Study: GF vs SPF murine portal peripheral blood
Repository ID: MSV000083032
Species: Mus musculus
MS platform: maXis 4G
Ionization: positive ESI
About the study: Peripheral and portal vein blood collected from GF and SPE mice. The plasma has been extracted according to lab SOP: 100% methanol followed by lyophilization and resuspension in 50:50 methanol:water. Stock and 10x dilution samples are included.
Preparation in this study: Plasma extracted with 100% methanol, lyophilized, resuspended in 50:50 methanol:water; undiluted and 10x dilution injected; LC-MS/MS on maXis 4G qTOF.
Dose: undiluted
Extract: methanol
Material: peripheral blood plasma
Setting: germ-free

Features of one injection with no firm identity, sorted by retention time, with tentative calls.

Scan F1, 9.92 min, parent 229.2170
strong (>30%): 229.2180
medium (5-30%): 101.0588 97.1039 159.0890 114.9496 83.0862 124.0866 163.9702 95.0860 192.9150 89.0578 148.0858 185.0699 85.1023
The ion is C14H29O2+. A better scan would help confirm this.

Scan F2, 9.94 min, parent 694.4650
strong (>30%): 184.0744 [C5H15NO4P+] 694.4608 [precursor]
medium (5-30%): 309.2750 124.9989
weak (<5%): 680.1365 397.2780 106.0894
Ion formula probably C35H69NO10P+.
Candidates for C35H69NO10P [M]+, with the chance of each: 0.21 CCCCCCCCCCCC(=O)OC1C(COP(=O)(O)OCC[N+](C)(C)C)OC(OC)C1OC(=O)CCCCCCCCCCC; 0.79 other

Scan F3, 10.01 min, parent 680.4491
strong (>30%): 184.0740 [C5H15NO4P+] 680.4507 [precursor]
medium (5-30%): 125.0016 677.4364
weak (<5%): 86.0975 678.4598
C34H67NO10P+; most likely C34H66NO10P as [M+H]+. No structure assigned. A better scan would help confirm this.

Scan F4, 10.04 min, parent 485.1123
strong (>30%): 485.1119 [precursor]
weak (<5%): 225.0438 223.0660 366.0150 [C18H9F2NaO3S+•] 409.2269 482.3112 216.0027 158.0104 348.2580 471.3595 482.8205 260.0287 345.1222 123.0432
Ion formula probably C23H21F3N2NaO3S+. This ion alone may not settle the call.

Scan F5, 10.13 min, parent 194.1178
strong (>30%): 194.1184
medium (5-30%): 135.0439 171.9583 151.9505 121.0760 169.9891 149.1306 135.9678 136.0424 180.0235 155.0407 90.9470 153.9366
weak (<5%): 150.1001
Ion formula probably C11H16NO2+.

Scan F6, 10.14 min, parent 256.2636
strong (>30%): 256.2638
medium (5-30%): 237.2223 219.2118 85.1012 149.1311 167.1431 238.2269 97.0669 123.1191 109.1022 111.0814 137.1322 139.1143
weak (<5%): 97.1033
Ion formula probably C16H34NO+. A better scan would help confirm this.

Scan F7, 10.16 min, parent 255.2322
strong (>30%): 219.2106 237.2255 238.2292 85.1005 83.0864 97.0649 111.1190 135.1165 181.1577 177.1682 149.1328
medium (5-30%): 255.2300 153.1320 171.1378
The ion is C16H31O2+.

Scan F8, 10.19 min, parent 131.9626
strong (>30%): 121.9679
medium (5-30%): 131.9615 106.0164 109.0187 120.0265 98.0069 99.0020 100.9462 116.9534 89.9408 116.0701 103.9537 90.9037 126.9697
Reads as inorganic or metal-containing ion. A better scan would help confirm this.

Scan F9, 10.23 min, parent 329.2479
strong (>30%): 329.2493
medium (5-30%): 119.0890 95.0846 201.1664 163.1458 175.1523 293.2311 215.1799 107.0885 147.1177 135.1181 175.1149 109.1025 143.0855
The ion is C22H33O2+.

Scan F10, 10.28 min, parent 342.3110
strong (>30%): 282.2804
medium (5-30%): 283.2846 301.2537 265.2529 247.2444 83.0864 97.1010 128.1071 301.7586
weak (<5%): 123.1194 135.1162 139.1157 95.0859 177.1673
Small ions: 97.1010 C7H13+, 83.0864 C6H11+. Formula candidates: C19H40N3O2+ (51% of fragment height). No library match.

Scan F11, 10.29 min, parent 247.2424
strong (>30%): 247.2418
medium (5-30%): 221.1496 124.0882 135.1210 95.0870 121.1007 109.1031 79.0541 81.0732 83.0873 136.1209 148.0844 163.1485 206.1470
Ion formula probably C18H31+. May be an in-source fragment.

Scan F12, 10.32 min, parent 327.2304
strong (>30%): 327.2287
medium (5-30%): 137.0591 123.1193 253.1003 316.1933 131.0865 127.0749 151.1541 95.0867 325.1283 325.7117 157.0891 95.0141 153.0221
Small ions: 131.0865 C10H11+, 95.0867 C7H11+, 95.0141 C5H3O2+. No formula scored well. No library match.

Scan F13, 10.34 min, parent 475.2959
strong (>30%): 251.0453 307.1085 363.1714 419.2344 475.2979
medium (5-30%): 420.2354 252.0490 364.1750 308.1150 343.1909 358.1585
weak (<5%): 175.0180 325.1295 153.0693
The ion is C28H44O4P+. A better scan would help confirm this.

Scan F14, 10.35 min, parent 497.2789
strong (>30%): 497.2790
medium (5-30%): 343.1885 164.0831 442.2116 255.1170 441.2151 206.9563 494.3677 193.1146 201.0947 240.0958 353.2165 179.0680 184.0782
Ion formula probably C28H43NaO4P+. This ion alone may not settle the call.

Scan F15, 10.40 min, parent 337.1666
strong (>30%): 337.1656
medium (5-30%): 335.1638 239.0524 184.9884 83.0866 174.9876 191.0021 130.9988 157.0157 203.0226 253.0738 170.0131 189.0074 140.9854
Small ions: 83.0866 C6H11+. No formula scored well. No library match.

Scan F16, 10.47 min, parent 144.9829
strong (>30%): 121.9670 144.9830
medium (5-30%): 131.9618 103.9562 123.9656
Ion formula probably C5H2N2NaS+. The call may need more than this one scan. Much of the strong signal is not assigned to this ion.

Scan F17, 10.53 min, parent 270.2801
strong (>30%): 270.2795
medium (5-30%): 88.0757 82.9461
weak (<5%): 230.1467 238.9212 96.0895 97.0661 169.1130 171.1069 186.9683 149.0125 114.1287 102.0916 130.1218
Ion formula probably C17H36NO+.

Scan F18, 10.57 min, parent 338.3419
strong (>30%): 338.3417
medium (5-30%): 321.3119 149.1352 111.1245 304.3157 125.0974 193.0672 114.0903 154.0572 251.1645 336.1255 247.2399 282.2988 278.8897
The ion is C22H44NO+. A better scan would help confirm this.

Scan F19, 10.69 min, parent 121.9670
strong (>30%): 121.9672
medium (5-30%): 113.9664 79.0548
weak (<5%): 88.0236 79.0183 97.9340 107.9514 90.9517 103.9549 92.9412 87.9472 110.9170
Reads as inorganic or metal-containing ion.

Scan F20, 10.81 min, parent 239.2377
strong (>30%): 85.1023 [C6H13+] 109.1009 [C8H13+] 95.0854 [C7H11+]
medium (5-30%): 81.0727 83.0866 [C6H11+] 110.1025 151.1568 102.9495 97.1003 194.9211 211.8646 96.9252 158.9872 82.0737
C16H31O+; most likely C16H30O as [M+H]+. No structure assigned.

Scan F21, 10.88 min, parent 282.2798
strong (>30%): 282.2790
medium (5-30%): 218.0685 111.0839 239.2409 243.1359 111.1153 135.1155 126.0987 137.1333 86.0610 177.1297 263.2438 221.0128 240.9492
Ion formula probably C18H36NO+.

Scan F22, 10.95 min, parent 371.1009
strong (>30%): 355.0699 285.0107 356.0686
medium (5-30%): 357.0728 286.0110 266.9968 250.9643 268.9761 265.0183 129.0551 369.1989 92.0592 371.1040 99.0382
Reads as siloxane background ion. A better scan would help confirm this.

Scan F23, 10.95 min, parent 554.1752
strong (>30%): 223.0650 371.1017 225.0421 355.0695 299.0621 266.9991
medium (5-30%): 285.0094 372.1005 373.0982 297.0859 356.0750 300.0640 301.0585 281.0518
No formula scored well. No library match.

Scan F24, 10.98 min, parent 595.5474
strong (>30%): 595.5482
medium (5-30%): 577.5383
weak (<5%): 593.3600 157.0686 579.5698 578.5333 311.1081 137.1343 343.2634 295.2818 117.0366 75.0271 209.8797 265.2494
Precursor loses H2O to 577.5383. No formula scored well. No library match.

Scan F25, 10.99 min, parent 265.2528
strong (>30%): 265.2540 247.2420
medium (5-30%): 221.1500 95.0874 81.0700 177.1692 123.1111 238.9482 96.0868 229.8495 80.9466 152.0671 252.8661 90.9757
A weak lead: FA 18:1, C18H34O2, [M+H-H2O]+.

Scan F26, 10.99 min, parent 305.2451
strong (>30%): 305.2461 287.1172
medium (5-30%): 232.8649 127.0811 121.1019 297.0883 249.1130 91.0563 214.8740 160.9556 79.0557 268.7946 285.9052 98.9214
The ion is C18H34NaO2+. This ion alone may not settle the call.

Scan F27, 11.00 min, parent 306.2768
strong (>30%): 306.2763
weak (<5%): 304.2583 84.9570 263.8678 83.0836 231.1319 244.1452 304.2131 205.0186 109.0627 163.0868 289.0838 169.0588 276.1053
Ion formula probably C18H37NNaO+. This ion alone may not settle the call.

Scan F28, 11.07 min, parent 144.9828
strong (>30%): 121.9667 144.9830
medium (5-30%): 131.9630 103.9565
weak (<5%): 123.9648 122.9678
Ion formula probably C5H2N2NaS+. The call may need more than this one scan. Much of the strong signal is not assigned to this ion.

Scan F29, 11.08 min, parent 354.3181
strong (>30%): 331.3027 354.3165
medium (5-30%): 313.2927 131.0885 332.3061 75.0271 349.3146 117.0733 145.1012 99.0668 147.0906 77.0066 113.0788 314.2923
Small ions: 145.1012 C11H13+, 99.0668 C3H7N4+. No formula scored well. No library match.
